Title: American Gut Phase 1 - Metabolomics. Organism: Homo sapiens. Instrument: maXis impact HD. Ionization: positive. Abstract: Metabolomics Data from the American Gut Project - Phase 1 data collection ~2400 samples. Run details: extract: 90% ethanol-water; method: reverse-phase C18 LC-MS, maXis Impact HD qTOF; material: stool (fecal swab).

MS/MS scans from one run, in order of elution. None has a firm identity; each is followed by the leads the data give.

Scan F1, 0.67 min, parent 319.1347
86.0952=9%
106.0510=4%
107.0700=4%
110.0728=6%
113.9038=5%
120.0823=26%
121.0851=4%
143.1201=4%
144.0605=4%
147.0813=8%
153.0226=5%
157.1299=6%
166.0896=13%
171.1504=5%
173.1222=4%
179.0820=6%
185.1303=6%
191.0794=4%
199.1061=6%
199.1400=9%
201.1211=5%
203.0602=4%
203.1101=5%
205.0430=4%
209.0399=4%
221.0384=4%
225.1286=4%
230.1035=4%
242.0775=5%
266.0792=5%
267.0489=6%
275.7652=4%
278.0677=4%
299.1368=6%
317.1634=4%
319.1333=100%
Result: By mass alone: 107.0700 C4H11O3+.

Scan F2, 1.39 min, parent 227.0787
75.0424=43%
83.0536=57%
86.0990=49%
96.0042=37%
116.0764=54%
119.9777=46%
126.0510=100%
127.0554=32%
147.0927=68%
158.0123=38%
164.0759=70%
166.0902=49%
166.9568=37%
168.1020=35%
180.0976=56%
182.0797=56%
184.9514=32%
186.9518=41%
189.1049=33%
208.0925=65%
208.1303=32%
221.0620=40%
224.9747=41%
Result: Ion formula probably C8H16KN2O3+. Another ion of the same compound would help confirm this.

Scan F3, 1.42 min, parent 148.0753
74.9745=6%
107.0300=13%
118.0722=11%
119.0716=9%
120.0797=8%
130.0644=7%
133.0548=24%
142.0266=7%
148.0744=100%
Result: The ion is C9H10NO+.

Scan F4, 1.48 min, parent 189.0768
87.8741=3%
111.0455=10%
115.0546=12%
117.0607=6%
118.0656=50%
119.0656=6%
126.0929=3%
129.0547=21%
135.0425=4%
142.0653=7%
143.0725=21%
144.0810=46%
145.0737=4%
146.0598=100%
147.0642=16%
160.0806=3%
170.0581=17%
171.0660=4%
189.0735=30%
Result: Neutral losses: CH2O2 to 143.0725, C2H4O2 to 129.0547. By mass alone: 144.0810 C10H10N+, 142.0653 C10H8N+, 129.0547 C6H9O3+, 118.0656 C8H8N+, 115.0546 C9H7+.

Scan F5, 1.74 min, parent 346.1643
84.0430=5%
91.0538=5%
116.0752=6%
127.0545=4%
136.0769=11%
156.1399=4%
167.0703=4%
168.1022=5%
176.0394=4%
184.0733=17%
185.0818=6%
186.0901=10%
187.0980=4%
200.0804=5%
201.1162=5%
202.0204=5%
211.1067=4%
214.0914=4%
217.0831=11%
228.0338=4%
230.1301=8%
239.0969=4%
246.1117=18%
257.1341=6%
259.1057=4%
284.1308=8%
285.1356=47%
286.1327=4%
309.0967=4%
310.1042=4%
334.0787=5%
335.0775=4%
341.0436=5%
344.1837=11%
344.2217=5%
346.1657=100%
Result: By mass alone: 168.1022 C9H14NO2+, 127.0545 C10H7+, 91.0538 C7H7+.

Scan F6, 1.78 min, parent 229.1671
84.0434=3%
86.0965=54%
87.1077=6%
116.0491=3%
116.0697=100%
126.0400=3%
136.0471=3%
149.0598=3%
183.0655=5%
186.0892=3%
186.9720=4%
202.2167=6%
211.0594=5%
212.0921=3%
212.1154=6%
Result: By mass alone: 86.0965 C5H12N+.

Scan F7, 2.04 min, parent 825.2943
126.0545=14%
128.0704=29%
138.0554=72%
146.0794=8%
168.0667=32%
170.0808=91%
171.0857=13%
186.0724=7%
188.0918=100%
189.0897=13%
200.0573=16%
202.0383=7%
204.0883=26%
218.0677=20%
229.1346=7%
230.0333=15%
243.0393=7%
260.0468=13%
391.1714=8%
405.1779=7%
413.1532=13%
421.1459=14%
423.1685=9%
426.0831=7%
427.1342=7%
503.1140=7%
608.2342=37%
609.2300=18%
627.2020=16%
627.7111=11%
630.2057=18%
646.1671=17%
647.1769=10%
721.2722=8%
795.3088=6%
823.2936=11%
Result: By mass alone: 138.0554 C7H8NO2+, 128.0704 C6H10NO2+.

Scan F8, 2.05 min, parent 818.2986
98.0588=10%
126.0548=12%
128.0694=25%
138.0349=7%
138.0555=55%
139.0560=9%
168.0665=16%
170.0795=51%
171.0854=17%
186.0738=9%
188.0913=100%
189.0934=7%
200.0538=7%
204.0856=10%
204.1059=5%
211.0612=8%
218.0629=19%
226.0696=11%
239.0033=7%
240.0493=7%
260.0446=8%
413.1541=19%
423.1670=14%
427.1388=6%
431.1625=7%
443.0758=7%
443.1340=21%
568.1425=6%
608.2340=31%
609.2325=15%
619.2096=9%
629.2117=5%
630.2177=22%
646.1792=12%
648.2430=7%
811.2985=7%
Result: By mass alone: 138.0555 C7H8NO2+, 126.0548 C6H8NO2+.

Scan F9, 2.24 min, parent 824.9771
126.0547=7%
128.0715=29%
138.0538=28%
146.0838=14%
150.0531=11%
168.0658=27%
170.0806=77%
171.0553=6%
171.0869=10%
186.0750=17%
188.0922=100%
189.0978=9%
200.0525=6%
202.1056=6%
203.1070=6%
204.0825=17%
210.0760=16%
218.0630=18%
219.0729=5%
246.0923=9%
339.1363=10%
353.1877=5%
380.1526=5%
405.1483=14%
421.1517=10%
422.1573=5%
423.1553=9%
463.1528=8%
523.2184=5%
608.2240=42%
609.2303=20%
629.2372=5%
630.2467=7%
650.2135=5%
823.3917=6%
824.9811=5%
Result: By mass alone: 168.0658 C8H10NO3+, 126.0547 C6H8NO2+.

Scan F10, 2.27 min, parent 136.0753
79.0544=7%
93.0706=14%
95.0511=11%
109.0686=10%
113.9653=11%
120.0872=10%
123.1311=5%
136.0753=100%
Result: The ion is C8H10NO+.

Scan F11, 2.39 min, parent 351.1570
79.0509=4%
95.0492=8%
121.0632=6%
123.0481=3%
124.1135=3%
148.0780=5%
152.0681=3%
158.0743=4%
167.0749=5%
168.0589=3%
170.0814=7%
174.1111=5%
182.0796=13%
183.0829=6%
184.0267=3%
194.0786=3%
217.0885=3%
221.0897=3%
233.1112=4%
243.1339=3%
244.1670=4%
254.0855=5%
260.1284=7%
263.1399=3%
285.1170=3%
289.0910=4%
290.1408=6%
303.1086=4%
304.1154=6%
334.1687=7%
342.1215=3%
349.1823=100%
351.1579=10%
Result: By mass alone: 170.0814 C8H12NO3+, 95.0492 C6H7O+.

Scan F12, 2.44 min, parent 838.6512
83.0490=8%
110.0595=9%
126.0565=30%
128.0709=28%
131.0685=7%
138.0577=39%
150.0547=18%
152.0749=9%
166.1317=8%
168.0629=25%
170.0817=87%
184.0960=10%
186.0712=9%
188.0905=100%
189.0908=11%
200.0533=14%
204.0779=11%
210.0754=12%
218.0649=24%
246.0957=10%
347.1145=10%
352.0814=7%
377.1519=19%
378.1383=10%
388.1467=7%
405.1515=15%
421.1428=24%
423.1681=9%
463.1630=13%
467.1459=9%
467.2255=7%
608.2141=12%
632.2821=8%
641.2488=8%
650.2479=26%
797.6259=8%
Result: By mass alone: 170.0817 C8H12NO3+, 128.0709 C6H10NO2+, 83.0490 C5H7O+.

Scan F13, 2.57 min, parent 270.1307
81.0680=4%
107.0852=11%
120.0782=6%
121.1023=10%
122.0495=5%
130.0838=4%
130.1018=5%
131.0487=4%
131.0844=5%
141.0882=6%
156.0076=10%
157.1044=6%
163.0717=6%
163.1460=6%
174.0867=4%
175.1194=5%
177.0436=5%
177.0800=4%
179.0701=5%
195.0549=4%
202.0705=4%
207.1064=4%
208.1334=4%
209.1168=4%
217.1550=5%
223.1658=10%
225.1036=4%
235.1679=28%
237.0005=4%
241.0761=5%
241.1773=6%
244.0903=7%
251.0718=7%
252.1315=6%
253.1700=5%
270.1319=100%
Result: Ion formula probably C11H21NNaO5+. Another ion of the same compound would help confirm this.

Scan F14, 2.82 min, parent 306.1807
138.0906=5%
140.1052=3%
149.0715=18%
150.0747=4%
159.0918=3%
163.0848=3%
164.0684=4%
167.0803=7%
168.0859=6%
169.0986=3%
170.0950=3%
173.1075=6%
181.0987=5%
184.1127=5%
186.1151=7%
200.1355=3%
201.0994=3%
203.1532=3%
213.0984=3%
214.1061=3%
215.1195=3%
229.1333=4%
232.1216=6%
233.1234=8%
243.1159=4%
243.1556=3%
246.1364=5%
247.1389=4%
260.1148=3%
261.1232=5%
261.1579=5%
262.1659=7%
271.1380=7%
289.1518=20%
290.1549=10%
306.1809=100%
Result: Ion formula probably C16H24N3O3+.

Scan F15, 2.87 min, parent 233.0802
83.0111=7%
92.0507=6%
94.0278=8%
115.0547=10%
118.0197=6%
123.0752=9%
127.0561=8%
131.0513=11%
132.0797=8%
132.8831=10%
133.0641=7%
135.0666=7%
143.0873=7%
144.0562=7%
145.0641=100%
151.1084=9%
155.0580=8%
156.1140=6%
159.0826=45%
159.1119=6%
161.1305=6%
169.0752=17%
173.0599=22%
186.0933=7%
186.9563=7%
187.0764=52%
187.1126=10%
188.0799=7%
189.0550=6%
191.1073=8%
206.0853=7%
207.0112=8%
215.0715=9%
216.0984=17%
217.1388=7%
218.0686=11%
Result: The ion is C13H13O4+.
